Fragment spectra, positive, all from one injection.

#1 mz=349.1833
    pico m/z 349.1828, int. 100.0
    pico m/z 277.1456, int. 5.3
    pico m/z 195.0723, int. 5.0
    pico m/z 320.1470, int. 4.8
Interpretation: Ion formula probably C18H23F2N4O+. Retention time: 12.1 min.
Possible structures for C18H22F2N4O [M+H]+ (probability): CC(NC(=O)C1CC12CCNCC2)c1nc2ccccc2n1C(F)F (10%); something else (90%)

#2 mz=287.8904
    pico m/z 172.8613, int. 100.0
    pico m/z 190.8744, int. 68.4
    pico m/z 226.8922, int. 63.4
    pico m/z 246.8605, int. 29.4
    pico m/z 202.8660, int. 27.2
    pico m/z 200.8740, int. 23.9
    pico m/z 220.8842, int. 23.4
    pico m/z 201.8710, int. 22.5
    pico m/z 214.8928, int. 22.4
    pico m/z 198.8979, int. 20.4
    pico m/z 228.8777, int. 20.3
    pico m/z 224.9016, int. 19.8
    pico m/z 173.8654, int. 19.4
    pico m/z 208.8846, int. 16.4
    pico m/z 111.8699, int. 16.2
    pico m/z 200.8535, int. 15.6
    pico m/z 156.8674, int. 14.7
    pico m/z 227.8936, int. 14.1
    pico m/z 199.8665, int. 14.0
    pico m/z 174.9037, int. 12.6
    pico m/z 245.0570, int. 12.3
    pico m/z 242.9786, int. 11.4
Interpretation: Ion formula probably C4H5Cl2KNO5S+. A better scan would help confirm this. Retention time: 12.5 min.

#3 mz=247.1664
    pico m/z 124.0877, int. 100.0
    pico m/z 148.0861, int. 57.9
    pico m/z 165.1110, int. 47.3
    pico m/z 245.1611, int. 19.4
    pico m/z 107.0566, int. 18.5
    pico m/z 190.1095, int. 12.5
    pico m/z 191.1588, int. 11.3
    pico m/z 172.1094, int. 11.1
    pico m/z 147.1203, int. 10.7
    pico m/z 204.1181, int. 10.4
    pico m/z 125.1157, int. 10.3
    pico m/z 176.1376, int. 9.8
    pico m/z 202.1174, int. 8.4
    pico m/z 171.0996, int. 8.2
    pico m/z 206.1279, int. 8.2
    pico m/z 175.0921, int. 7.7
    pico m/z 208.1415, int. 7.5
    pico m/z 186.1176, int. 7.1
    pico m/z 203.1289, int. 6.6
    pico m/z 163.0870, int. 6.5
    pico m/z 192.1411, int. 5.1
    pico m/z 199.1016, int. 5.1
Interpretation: The ion is C12H19N6+. A better scan would help confirm this. Retention time: 12.3 min.

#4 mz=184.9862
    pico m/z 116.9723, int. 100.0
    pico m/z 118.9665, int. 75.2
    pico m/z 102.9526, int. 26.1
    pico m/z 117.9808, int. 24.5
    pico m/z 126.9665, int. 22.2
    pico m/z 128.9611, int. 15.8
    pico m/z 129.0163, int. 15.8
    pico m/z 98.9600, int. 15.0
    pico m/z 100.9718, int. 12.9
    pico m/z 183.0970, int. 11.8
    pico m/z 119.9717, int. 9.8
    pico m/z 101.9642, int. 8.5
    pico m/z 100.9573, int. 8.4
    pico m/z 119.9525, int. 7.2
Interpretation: Reads as inorganic or metal-containing ion. Retention time: 11.9 min.

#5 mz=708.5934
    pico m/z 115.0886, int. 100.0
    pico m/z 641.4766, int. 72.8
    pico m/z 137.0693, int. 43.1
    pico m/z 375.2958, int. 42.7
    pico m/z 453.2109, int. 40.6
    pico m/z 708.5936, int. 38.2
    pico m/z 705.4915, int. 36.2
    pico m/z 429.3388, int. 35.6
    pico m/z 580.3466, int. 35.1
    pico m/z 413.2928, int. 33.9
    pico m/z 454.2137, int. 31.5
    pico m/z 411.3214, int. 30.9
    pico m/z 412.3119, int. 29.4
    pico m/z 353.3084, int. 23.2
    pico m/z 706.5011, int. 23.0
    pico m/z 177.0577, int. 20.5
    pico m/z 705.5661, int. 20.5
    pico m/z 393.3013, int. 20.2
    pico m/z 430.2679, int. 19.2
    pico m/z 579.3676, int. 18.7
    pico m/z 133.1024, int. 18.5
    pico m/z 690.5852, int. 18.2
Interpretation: Precursor loses H2O to 690.5852. Retention time: 12.0 min.

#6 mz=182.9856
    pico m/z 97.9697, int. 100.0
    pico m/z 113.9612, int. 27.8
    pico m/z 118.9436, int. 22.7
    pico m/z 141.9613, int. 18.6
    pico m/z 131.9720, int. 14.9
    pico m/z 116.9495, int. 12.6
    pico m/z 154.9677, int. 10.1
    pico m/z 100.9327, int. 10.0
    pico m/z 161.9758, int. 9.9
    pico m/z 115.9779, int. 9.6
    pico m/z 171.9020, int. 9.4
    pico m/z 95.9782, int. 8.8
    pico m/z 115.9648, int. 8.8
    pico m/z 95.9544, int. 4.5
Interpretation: Reads as inorganic or metal-containing ion. Retention time: 13.3 min.

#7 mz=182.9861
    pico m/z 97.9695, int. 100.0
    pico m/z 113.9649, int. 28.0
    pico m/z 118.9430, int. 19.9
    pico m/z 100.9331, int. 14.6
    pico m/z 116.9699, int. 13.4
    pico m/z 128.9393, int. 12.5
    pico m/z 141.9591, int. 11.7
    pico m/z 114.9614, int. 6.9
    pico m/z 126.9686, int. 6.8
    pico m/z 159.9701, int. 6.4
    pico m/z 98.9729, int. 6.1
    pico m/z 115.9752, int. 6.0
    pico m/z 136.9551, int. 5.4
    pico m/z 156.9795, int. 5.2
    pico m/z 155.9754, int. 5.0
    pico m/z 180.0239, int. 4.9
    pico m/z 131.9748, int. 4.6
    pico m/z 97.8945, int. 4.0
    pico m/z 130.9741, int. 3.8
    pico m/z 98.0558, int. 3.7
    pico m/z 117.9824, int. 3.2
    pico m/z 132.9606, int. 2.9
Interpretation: Reads as inorganic or metal-containing ion. Retention time: 12.6 min.

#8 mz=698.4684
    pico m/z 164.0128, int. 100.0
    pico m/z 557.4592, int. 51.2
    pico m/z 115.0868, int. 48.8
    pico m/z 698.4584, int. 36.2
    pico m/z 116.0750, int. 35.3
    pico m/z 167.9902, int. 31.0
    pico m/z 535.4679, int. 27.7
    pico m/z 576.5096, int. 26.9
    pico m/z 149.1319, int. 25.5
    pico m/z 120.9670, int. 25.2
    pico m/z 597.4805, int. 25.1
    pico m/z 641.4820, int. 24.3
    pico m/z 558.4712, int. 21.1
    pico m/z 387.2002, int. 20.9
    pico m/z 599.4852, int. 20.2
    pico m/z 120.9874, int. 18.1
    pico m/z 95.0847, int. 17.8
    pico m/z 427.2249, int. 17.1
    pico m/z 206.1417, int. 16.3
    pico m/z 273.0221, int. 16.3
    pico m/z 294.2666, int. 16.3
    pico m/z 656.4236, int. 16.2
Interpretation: Ion formula probably C36H70NNaO8P+. A better scan would help confirm this. Retention time: 12.2 min.

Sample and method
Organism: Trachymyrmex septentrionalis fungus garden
Mass spectrometer: maXis
Preparation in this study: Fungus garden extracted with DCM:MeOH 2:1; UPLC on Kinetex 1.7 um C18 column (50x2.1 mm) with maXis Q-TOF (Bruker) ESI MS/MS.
Method: C18 UHPLC, maXis Q-TOF ESI
Material: fungus garden
Extract: DCM:MeOH 2:1
Project: 20180213 NSF FGA metadata MassIVE
Accession: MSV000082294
